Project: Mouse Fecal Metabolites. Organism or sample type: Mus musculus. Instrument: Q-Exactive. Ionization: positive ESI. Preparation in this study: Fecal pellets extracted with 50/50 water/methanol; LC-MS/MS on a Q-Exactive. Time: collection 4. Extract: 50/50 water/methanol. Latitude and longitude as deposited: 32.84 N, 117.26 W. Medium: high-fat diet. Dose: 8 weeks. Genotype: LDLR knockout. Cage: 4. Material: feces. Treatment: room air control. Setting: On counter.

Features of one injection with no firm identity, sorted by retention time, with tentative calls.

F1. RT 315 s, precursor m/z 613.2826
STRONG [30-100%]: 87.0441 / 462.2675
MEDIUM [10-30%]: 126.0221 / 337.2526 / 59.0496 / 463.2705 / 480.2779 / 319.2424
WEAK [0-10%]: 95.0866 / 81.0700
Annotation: Tentative composition C26H49N2O10S2+. Estimated probability 0.69.
Peak assignments: 59.0496 C3H7O+; 81.0700 C6H9+; 87.0441 C4H7O2+; 95.0866 C7H11+; 126.0221 C2H8NO3S+; 462.2675 C22H40NO9+; 480.2779 C22H42NO10+
Chance of each structure for C26H45NO10S2 [M+NH4]+: 3-Sulfocholyltaurine, CC(CCC(=O)NCCS(=O)(=O)O)C1CCC2C3C(O)CC4CC(OS(=O)(=O)O)CCC4(C)C3CC(O)C12C (16%); CC(CCC(=O)NCCS(=O)(=O)O)C1CCC2C3C(OS(=O)(=O)O)C(O)C4CC(O)CCC4(C)C3CCC12C (5%); CC(CCC(=O)NCCS(=O)(=O)O)C1CCC2C3C(OS(=O)(=O)O)CC4CC(O)CCC4(C)C3CC(O)C12C (5%); something else (74%)

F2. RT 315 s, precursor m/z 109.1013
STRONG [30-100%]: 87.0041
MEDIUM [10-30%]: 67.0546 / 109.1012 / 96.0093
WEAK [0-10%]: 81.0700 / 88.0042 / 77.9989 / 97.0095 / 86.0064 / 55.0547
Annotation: The ion is C8H13+. Possibly formed in the source. Much of the strong signal is not assigned to this ion.

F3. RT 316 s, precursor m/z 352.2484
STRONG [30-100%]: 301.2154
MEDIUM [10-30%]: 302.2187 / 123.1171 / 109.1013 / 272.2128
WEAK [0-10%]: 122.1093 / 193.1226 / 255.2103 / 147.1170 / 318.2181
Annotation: Tentative composition C20H34NO4+.

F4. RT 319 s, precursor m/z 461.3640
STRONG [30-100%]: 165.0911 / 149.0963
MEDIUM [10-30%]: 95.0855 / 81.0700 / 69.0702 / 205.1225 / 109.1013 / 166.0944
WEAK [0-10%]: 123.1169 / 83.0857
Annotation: Tentatively 13'-carboxy-alpha-tocopherol, Cc1c(C)c2c(c(C)c1O)CCC(C)(CCCC(C)CCCC(C)CCCC(C)C(=O)O)O2 or a related isomer (C29H48O4, [M+H]+). Class: Prenol lipids. Estimated probability 0.53.
Peak assignments: 69.0702 C5H9+; 81.0700 C6H9+; 83.0857 C6H11+; 95.0855 C7H11+; 109.1013 C8H13+; 123.1169 C9H15+; 149.0963 C10H13O+; 165.0911 C10H13O2+; 205.1225 C13H17O2+
Chance of each structure for C29H48O4 [M+H]+: 13'-carboxy-alpha-tocopherol, Cc1c(C)c2c(c(C)c1O)CCC(C)(CCCC(C)CCCC(C)CCCC(C)C(=O)O)O2 (53%); something else (47%)

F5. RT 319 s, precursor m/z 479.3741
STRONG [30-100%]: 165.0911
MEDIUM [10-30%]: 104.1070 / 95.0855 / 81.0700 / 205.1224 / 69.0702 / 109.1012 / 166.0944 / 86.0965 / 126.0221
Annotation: Fragments with one fitting formula: 109.1012 C8H13+, 104.1070 C5H14NO+, 95.0855 C7H11+, 86.0965 C5H12N+, 81.0700 C6H9+, 69.0702 C5H9+. Often a marker: 104.1070 (choline); isomers are possible.

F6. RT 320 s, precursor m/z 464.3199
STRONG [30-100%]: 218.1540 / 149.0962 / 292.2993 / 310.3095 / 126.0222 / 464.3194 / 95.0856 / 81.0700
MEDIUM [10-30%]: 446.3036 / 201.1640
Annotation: Candidate ion formulas, none certain: C27H46NO3S+, score 0.45. Fragments with one fitting formula: 95.0856 C7H11+, 81.0700 C6H9+.

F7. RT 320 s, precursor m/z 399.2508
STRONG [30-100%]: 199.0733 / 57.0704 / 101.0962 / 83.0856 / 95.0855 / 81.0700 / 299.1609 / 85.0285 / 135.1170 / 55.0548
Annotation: [M+H]+ of C18H39O7P; best candidate, uncertain: Tri(butoxyethyl)phosphate, CCCCOCCOP(=O)(OCCOCCCC)OCCOCCCC. Estimated probability 0.65.
Peak assignments: 55.0548 C4H7+; 57.0704 C4H9+; 81.0700 C6H9+; 83.0856 C6H11+; 85.0285 C4H5O2+; 95.0855 C7H11+; 101.0962 C6H13O+; 135.1170 C10H15+; 199.0733 C6H16O5P+; 299.1609 C12H28O6P+
Chance of each structure for C18H39O7P [M+H]+: Tri(butoxyethyl)phosphate, CCCCOCCOP(=O)(OCCOCCCC)OCCOCCCC (65%); tris[2-(2-methylpropoxy)ethyl] phosphate, CC(C)COCCOP(=O)(OCCOCC(C)C)OCCOCC(C)C (3%); tris(2-butan-2-yloxyethyl) phosphate, CCC(C)OCCOP(=O)(OCCOC(C)CC)OCCOC(C)CC (3%); something else (29%)

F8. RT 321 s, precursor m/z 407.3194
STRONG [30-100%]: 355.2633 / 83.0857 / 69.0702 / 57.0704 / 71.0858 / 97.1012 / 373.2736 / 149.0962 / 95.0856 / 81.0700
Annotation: Fragments with one fitting formula: 97.1012 C7H13+, 95.0856 C7H11+, 83.0857 C6H11+, 81.0700 C6H9+, 71.0858 C5H11+, 69.0702 C5H9+, 57.0704 C4H9+.

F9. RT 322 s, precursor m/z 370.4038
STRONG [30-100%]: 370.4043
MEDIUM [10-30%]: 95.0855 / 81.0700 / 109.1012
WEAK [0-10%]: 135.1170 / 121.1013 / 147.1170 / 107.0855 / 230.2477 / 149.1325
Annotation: Candidate ion formulas, none certain: C24H52NO+, score 0.71. If right, neutral C24H51NO, [M+H]+. Under C24H52NO+: main product ions: 230.2477 C14H32NO+, 109.1012 C8H13+, 95.0855 C7H11+, 81.0700 C6H9+.

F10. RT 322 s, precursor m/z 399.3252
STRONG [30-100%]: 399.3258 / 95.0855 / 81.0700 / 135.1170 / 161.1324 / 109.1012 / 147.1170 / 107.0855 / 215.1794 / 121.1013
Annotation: Ion C27H43O2+, likely [M+H-2H2O]+ of C27H46O4; structure open. Estimated probability 0.74.
Peak assignments: 81.0700 C6H9+; 95.0855 C7H11+; 107.0855 C8H11+; 109.1012 C8H13+; 121.1013 C9H13+; 135.1170 C10H15+; 147.1170 C11H15+; 161.1324 C12H17+; 215.1794 C16H23+; 399.3258 C27H43O2+ precursor
Chance of each structure: 3beta,7beta-Dihydroxy-5beta-cholestan-26-oic acid, CC(CCCC(C)C1CCC2C3C(O)CC4CC(O)CCC4(C)C3CCC12C)C(=O)O as [M+H-2H2O]+ (21%); 3-hydroxy-5-cholestenoic acid, CC(CCCC(C)C1CCC2C3CC=C4CC(O)CCC4(C)C3CCC12C)C(=O)O as [M+H-H2O]+ (20%); something else (59%)

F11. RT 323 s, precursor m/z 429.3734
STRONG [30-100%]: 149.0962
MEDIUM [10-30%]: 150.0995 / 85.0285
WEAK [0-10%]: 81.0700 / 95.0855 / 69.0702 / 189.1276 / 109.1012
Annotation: Ion C29H49O2+, likely [M+H]+ of C29H48O2; structure open. Class: Prenol lipids. Estimated probability 0.71.
Peak assignments: 85.0285 C4H5O2+; 149.0962 C10H13O+
Chance of each structure for C29H48O2 [M+H]+: CC(=CCCC(C)CCCC1(C)CCc2c(C)c(O)c(C)c(C)c2O1)CCCC(C)C (10%); Cc1cc(C)c2c(c1C)OC(C)(CCCC(C)CCCC(C)CCCC1(C)CO1)CC2 (in silico) (3%); something else (87%)

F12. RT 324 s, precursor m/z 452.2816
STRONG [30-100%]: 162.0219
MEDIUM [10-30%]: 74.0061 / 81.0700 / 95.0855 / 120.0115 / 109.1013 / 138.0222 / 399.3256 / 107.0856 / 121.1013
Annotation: [M+H]+ of C25H41NO4S; best candidate, uncertain: CC(=O)NC(CS(=O)CC=C(C)CCC=C(C)CCC=C(C)CCC=C(C)C)C(=O)O. Estimated probability 0.51.
Peak assignments: 74.0061 C2H4NS+; 81.0700 C6H9+; 95.0855 C7H11+; 107.0856 C8H11+; 109.1013 C8H13+; 120.0115 C3H6NO2S+; 121.1013 C9H13+; 138.0222 C3H8NO3S+; 162.0219 C5H8NO3S+
Chance of each structure for C25H41NO4S [M+H]+: CC(=O)NC(CS(=O)CC=C(C)CCC=C(C)CCC=C(C)CCC=C(C)C)C(=O)O (51%); something else (49%)

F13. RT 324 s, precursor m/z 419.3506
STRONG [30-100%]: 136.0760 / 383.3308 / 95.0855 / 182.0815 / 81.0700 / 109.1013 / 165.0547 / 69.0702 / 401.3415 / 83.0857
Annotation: The ion is C27H47O3+. Estimated probability 1.00.
Peak assignments: 69.0702 C5H9+; 81.0700 C6H9+; 83.0857 C6H11+; 95.0855 C7H11+; 109.1013 C8H13+; 165.0547 C9H9O3+; 383.3308 C27H43O+ loss of 2 H2O; 401.3415 C27H45O2+ loss of H2O
Chance of each structure for C27H46O3 [M+H]+: 7alpha,25-dihydroxycholesterol, CC(CCCC(C)(C)O)C1CCC2C3C(O)C=C4CC(O)CCC4(C)C3CCC12C (17%); CC(CCCC(C)(C)O)C1CCC2C(=CC=C3CC(O)C(C)C(O)C3)CCCC21C (4%); 1,25-Dihydroxycholesterol, CC(CCCC(C)(C)O)C1CCC2C3CC=C4CC(O)CC(O)C4(C)C3CCC12C (3%); something else (76%)

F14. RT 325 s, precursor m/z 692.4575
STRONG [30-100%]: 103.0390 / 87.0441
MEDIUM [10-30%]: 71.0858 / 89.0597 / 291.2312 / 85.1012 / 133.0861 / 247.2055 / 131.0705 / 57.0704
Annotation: Tentatively CCCCCCCCCc1ccc(OCCOCCOCCOCCOCCOCCOCCOCCOCCOCC(=O)O)cc1 or a related isomer (C35H62O12, [M+NH4]+). Estimated probability 0.53.
Peak assignments: 57.0704 C4H9+; 71.0858 C5H11+; 85.1012 C6H13+; 87.0441 C4H7O2+; 89.0597 C4H9O2+; 103.0390 C4H7O3+; 131.0705 C6H11O3+; 133.0861 C6H13O3+; 247.2055 C17H27O+; 291.2312 C19H31O2+
Chance of each structure for C35H62O12 [M+NH4]+: CCCCCCCCCc1ccc(OCCOCCOCCOCCOCCOCCOCCOCCOCCOCC(=O)O)cc1 (42%); CCC(C)CCC(CC)c1ccc(OCCOCCOCCOCCOCCOCCOCCOCCOCCOCC(=O)O)cc1 (6%); something else (52%)

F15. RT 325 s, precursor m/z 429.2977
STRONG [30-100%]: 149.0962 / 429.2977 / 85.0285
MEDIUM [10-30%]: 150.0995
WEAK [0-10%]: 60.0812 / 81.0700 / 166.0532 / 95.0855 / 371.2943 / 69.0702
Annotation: [M+Na]+ of C25H42O4; probably Methyl Deoxycholate, COC(=O)CCC(C)C1CCC2C3CCC4CC(O)CCC4(C)C3CC(O)C12C or a near isomer. Class: Steroids and steroid derivatives. This ion alone may not settle the call. Estimated probability 0.82.
Peak assignments: 81.0700 C6H9+; 85.0285 C4H5O2+; 95.0855 C7H11+; 149.0962 C10H13O+; 429.2977 C25H42NaO4+ precursor

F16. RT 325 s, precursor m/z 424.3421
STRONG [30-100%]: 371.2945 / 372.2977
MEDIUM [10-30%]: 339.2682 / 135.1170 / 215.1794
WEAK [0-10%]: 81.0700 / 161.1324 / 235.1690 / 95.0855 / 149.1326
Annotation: [M+NH4]+ of C25H42O4; probably Methyl Deoxycholate, COC(=O)CCC(C)C1CCC2C3CCC4CC(O)CCC4(C)C3CC(O)C12C or a near isomer. Class: Steroids and steroid derivatives. Estimated probability 0.88.
Peak assignments: 81.0700 C6H9+; 95.0855 C7H11+; 135.1170 C10H15+; 149.1326 C11H17+; 161.1324 C12H17+; 215.1794 C16H23+; 235.1690 C15H23O2+; 339.2682 C24H35O+ loss of CH11NO3; 371.2945 C25H39O2+ loss of 2 H2O + NH3
Chance of each structure for C25H42O4 [M+NH4]+: Methyl Deoxycholate, COC(=O)CCC(C)C1CCC2C3CCC4CC(O)CCC4(C)C3CC(O)C12C (39%); COC(=O)CCC(C)C1CCC2C3C(O)CC4CC(O)CCC4(C)C3CCC12C (8%); COC(=O)CCC(C)C1CCC2C3CC(O)C4CC(O)CCC4(C)C3CCC12C (4%); COC(=O)CCC(C)C1CCC2C3CCC4CC(O)CCC4(C)C3C(O)CC12C (3%); something else (46%)

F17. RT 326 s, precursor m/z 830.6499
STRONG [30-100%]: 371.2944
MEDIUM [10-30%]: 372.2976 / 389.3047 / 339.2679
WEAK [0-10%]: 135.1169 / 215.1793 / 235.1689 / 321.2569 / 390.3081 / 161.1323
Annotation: Tentative composition C50H88NO8+. Estimated probability 0.65.
Peak assignments: 135.1169 C10H15+; 161.1323 C12H17+; 215.1793 C16H23+; 235.1689 C15H23O2+; 321.2569 C24H33+; 339.2679 C24H35O+; 371.2944 C25H39O2+; 389.3047 C25H41O3+

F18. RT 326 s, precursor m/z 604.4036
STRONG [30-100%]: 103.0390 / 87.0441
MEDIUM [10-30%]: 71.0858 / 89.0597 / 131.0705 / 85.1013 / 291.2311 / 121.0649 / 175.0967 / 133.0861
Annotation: Tentatively CCCCCCCCCc1ccc(OCCOCCOCCOCCOCCOCCOCCOCC(=O)O)cc1 or a related isomer (C31H54O10, [M+NH4]+). Class: Phenol ethers. Estimated probability 0.52.
Peak assignments: 71.0858 C5H11+; 85.1013 C6H13+; 87.0441 C4H7O2+; 89.0597 C4H9O2+; 103.0390 C4H7O3+; 121.0649 C8H9O+; 131.0705 C6H11O3+; 133.0861 C6H13O3+; 175.0967 C8H15O4+; 291.2311 C19H31O2+
Chance of each structure for C31H54O10 [M+NH4]+: CCCCCCCCCc1ccc(OCCOCCOCCOCCOCCOCCOCCOCC(=O)O)cc1 (39%); CCC(C)CCC(CC)c1ccc(OCCOCCOCCOCCOCCOCCOCCOCC(=O)O)cc1 (5%); CCCCCCC(C)(C)c1ccc(OCCOCCOCCOCCOCCOCCOCCOCC(=O)O)cc1 (in silico) (3%); something else (53%)

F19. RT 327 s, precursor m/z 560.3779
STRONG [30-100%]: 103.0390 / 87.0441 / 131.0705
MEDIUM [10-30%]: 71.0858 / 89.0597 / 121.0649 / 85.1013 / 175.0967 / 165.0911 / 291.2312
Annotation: Tentatively CCCCCCCCCc1ccc(OCCOCCOCCOCCOCCOCCOCC(=O)O)cc1 or a related isomer (C29H50O9, [M+NH4]+). Estimated probability 0.52.
Peak assignments: 71.0858 C5H11+; 85.1013 C6H13+; 87.0441 C4H7O2+; 89.0597 C4H9O2+; 103.0390 C4H7O3+; 121.0649 C8H9O+; 131.0705 C6H11O3+; 165.0911 C10H13O2+; 175.0967 C8H15O4+; 291.2312 C19H31O2+
Chance of each structure for C29H50O9 [M+NH4]+: CCCCCCCCCc1ccc(OCCOCCOCCOCCOCCOCCOCC(=O)O)cc1 (36%); CCC(C)CCC(CC)c1ccc(OCCOCCOCCOCCOCCOCCOCC(=O)O)cc1 (8%); something else (56%)

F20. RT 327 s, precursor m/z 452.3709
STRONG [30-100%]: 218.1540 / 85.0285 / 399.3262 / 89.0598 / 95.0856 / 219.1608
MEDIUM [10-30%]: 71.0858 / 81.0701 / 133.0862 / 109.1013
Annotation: Tentative composition C27H50NO4+. Estimated probability 0.82.
Peak assignments: 71.0858 C5H11+; 81.0701 C6H9+; 85.0285 C4H5O2+; 95.0856 C7H11+; 109.1013 C8H13+; 218.1540 C14H20NO+; 219.1608 C14H21NO+•; 399.3262 C27H43O2+ loss of 2 H2O + NH3

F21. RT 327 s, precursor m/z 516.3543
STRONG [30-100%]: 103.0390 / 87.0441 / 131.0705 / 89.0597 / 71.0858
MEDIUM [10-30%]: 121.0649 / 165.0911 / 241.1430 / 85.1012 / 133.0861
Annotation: Tentatively CCCCCCCCCc1ccc(OCCOCCOCCOCCOCCOCC(=O)O)cc1 or a related isomer (C27H46O8, [M+NH4]+). Estimated probability 0.52.
Peak assignments: 71.0858 C5H11+; 85.1012 C6H13+; 87.0441 C4H7O2+; 103.0390 C4H7O3+; 121.0649 C8H9O+; 131.0705 C6H11O3+; 165.0911 C10H13O2+; 241.1430 C13H21O4+
Chance of each structure for C27H46O8 [M+NH4]+: CCCCCCCCCc1ccc(OCCOCCOCCOCCOCCOCC(=O)O)cc1 (42%); CCC(C)CCC(CC)c1ccc(OCCOCCOCCOCCOCCOCC(=O)O)cc1 (8%); something else (50%)

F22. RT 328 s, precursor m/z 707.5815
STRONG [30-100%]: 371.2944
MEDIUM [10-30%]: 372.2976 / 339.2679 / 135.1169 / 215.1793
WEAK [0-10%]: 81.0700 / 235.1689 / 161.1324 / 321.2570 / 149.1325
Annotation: Candidate ion formulas, none certain: C43H79O7+, score 0.68. If right, neutral C43H78O7, [M+H]+. Under C43H79O7+: fragments: 371.2944 C25H39O2+, 339.2679 C24H35O+, 321.2570 C24H33+, 235.1689 C15H23O2+, 215.1793 C16H23+, 161.1324 C12H17+, 149.1325 C11H17+, 135.1169 C10H15+, 81.0700 C6H9+.

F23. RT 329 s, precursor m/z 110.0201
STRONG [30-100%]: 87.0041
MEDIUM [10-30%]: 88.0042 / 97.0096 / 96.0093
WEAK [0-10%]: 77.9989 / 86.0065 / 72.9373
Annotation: Likely magnesium adduct ion: MgC2H4N3O+. A better scan would help confirm this. Estimated probability 0.89.

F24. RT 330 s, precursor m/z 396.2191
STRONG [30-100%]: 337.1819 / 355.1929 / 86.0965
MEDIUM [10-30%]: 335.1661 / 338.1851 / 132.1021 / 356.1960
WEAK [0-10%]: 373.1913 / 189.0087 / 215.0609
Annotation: Candidate ion formulas, none certain: C21H34NO4S+, score 0.44; C24H30NO4+, score 0.12. Fragments with one fitting formula: 86.0965 C5H12N+. Often a marker: 86.0965 (leucine or isoleucine immonium); isomers are possible.

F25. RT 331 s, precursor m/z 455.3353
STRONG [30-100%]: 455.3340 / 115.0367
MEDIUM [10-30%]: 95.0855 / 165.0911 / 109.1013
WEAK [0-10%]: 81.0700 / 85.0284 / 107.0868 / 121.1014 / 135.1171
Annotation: Fragments with one fitting formula: 135.1171 C10H15+, 121.1014 C9H13+, 109.1013 C8H13+, 95.0855 C7H11+, 85.0284 C4H5O2+, 81.0700 C6H9+.

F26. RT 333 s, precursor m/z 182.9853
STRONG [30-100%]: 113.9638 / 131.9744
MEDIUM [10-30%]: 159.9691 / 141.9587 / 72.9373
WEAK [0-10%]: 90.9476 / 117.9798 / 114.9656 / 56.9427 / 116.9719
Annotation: Likely inorganic or metal-containing ion. Estimated probability 0.80.

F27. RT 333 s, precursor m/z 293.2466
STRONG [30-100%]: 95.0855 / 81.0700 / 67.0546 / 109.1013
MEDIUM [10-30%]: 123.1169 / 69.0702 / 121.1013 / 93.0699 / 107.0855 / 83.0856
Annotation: Tentatively the lipid FA 18:3 methyl ester (C19H32O2, [M+H]+). Estimated probability 0.59.
Peak assignments: 67.0546 C5H7+; 69.0702 C5H9+; 81.0700 C6H9+; 83.0856 C6H11+; 93.0699 C7H9+; 95.0855 C7H11+; 107.0855 C8H11+; 109.1013 C8H13+; 121.1013 C9H13+; 123.1169 C9H15+

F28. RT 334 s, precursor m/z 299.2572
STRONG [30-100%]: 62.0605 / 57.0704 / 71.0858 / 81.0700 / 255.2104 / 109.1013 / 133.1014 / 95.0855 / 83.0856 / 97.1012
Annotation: The ion is C18H35O3+. Class: Fatty Acyls. Estimated probability 1.00.
Peak assignments: 57.0704 C4H9+; 71.0858 C5H11+; 81.0700 C6H9+; 83.0856 C6H11+; 95.0855 C7H11+; 97.1012 C7H13+; 109.1013 C8H13+; 133.1014 C10H13+
Chance of each structure for C18H34O3 [M+H]+: 10-Oxooctadecanoic acid, CCCCCCCCC(=O)CCCCCCCCC(=O)O (12%); FA 18:1+1O, CCCCCCCCC1OC1CCCCCCCC(=O)O (7%); something else (81%)

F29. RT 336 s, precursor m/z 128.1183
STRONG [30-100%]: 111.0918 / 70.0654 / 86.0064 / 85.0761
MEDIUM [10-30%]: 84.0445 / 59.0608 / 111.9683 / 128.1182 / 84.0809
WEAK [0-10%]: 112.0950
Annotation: Ion C6H14N3+, likely [M+H]+ of C6H13N3; structure open. Estimated probability 0.80.
Peak assignments: 59.0608 C2H7N2+ loss of C4H7N; 70.0654 C4H8N+ loss of C2H6N2; 84.0809 C5H10N+ loss of CH4N2; 85.0761 C4H9N2+ loss of C2H5N; 111.0918 C6H11N2+ loss of NH3; 128.1182 C6H14N3+ precursor

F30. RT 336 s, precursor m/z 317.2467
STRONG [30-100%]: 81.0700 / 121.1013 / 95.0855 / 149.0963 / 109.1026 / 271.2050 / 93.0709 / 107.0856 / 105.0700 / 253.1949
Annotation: Tentatively the lipid FA 19:5 ethyl ester (C21H32O2, [M+H]+). Estimated probability 0.60.
Peak assignments: 81.0700 C6H9+; 93.0709 C7H9+; 95.0855 C7H11+; 105.0700 C8H9+; 107.0856 C8H11+; 121.1013 C9H13+; 149.0963 C10H13O+; 253.1949 C19H25+ loss of C2H8O2; 271.2050 C19H27O+ loss of C2H6O

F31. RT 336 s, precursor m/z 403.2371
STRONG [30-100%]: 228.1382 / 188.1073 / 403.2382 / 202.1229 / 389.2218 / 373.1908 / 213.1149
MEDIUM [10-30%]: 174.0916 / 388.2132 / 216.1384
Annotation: The ion at 202.1229 would be the monomer if this is a proton-bound dimer.

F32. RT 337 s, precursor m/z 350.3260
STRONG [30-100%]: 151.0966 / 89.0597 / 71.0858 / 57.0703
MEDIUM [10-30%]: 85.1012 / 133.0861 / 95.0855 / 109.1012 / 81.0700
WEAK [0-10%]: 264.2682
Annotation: Tentatively 2-[2-(2-tridecoxyethoxy)ethoxy]ethanol, CCCCCCCCCCCCCOCCOCCOCCO or a related isomer (C19H40O4, [M+NH4]+). Estimated probability 0.56.
Peak assignments: 57.0703 C4H9+; 71.0858 C5H11+; 81.0700 C6H9+; 85.1012 C6H13+; 95.0855 C7H11+; 109.1012 C8H13+; 151.0966 C6H15O4+; 264.2682 C18H34N+ loss of CH10O4
Chance of each structure for C19H40O4 [M+NH4]+: 2-[2-(2-tridecoxyethoxy)ethoxy]ethanol, CCCCCCCCCCCCCOCCOCCOCCO (56%); 2-[2-[2-(11-methyldodecoxy)ethoxy]ethoxy]ethanol, CC(C)CCCCCCCCCCOCCOCCOCCO (7%); something else (37%)

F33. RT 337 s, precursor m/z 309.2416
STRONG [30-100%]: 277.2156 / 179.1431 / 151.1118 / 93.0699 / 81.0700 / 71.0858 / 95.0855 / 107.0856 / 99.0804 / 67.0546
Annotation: Probably FA 18:3;O methyl ester, C19H32O3, as [M+H]+. Estimated probability 0.74.
Peak assignments: 67.0546 C5H7+; 71.0858 C5H11+; 81.0700 C6H9+; 93.0699 C7H9+; 95.0855 C7H11+; 99.0804 C6H11O+; 107.0856 C8H11+; 151.1118 C10H15O+; 179.1431 C12H19O+; 277.2156 C18H29O2+ loss of CH4O

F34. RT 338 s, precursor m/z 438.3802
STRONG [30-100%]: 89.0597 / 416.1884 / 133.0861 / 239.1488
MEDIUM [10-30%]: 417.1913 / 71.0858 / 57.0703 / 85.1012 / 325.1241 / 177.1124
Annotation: Ion C23H52NO6+, likely [M+NH4]+ of C23H48O6; structure open. Class: Organooxygen compounds. A better scan would help confirm this. Estimated probability 0.91.
Peak assignments: 57.0703 C4H9+; 71.0858 C5H11+; 85.1012 C6H13+; 239.1488 C10H23O6+
Chance of each structure for C23H48O6 [M+NH4]+: 2-[2-[2-[2-(2-tridecoxyethoxy)ethoxy]ethoxy]ethoxy]ethanol, CCCCCCCCCCCCCOCCOCCOCCOCCOCCO (30%); something else (70%)
